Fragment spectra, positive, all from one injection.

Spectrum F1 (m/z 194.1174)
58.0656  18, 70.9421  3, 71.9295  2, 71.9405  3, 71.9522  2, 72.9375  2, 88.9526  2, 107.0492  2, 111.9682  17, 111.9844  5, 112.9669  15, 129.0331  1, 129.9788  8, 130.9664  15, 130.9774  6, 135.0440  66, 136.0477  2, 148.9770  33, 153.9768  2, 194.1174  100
Ion C11H16NO2+, likely [M]+ of C11H16NO2; structure open. Retention time: 496 s.

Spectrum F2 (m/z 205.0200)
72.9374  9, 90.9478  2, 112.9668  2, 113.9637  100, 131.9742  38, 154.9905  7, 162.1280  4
Likely inorganic or metal-containing ion. Retention time: 499 s.

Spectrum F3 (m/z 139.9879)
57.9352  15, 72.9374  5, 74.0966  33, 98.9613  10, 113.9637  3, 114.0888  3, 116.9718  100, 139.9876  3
Likely inorganic or metal-containing ion. This scan alone may not settle the call. Retention time: 490 s.

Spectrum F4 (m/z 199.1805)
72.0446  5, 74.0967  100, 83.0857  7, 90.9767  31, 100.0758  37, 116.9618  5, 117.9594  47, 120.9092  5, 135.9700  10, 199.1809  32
Ion C11H23N2O+, likely [M+H]+ of C11H22N2O; structure open. Class: Organic carbonic acids and derivatives. Retention time: 506 s.
Peak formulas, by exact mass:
72.0446 C3H6NO+
74.0967 C4H12N+
83.0857 C6H11+
100.0758 C5H10NO+ loss of C6H13N
199.1809 precursor
Chance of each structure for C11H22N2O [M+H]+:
3-cyclohexyl-1,1-diethylurea, CCN(CC)C(=O)NC1CCCCC1 (0.49)
not listed (0.51)

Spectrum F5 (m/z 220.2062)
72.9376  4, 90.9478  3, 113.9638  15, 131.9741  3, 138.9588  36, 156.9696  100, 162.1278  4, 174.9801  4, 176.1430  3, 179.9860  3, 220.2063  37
Likely inorganic or metal-containing ion. Retention time: 505 s.

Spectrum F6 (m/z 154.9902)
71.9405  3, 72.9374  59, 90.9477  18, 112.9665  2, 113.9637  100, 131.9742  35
Likely inorganic or metal-containing ion. Retention time: 496 s.

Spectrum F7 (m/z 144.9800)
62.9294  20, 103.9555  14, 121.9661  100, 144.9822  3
Likely inorganic or metal-containing ion. This scan alone may not settle the call. Retention time: 489 s.

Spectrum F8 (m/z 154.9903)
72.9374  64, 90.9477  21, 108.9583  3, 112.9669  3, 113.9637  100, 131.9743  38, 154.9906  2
Likely inorganic or metal-containing ion. Retention time: 506 s.

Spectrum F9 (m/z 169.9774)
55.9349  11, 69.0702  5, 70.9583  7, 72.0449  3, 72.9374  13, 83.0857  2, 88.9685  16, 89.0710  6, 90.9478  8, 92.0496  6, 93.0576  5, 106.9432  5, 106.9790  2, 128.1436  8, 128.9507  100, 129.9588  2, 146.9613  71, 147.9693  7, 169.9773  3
Likely inorganic or metal-containing ion. Retention time: 498 s.

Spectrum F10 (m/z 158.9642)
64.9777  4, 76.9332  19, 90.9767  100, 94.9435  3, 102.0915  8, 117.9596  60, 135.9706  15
Likely inorganic or metal-containing ion. Retention time: 501 s.

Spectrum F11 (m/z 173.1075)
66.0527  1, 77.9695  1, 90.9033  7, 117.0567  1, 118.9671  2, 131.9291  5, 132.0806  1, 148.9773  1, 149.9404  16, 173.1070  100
Likely inorganic or metal-containing ion. Retention time: 505 s.

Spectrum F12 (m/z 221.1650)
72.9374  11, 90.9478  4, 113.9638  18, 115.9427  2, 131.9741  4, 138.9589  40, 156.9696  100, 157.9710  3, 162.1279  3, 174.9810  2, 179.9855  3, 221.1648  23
Likely inorganic or metal-containing ion. Retention time: 505 s.

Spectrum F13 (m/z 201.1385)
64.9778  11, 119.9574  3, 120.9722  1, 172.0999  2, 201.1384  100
Best ion formula, uncertain: C13H17N2+. This scan alone may not settle the call. Retention time: 495 s.

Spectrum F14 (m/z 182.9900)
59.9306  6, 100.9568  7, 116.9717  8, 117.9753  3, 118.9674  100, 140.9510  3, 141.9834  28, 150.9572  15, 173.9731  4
Likely inorganic or metal-containing ion. Retention time: 497 s.

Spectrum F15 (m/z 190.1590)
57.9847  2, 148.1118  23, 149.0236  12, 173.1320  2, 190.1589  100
Ion C13H20N+, likely [M+H]+ of C13H19N; structure open. Retention time: 491 s.
Peak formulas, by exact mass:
148.1118 C10H14N+ loss of C3H6
173.1320 C13H17+ loss of NH3
190.1589 precursor

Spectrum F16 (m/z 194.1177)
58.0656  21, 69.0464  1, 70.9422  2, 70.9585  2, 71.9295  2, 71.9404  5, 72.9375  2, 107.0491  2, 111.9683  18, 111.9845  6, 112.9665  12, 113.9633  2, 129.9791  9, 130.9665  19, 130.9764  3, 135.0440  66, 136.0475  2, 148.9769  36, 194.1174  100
Ion C11H16NO2+, likely [M]+ of C11H16NO2; structure open. Retention time: 507 s.

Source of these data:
Acquired on: Q Exactive
Sample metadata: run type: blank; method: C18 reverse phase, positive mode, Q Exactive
Study: CMI - SEED - Cecum Metabolomics
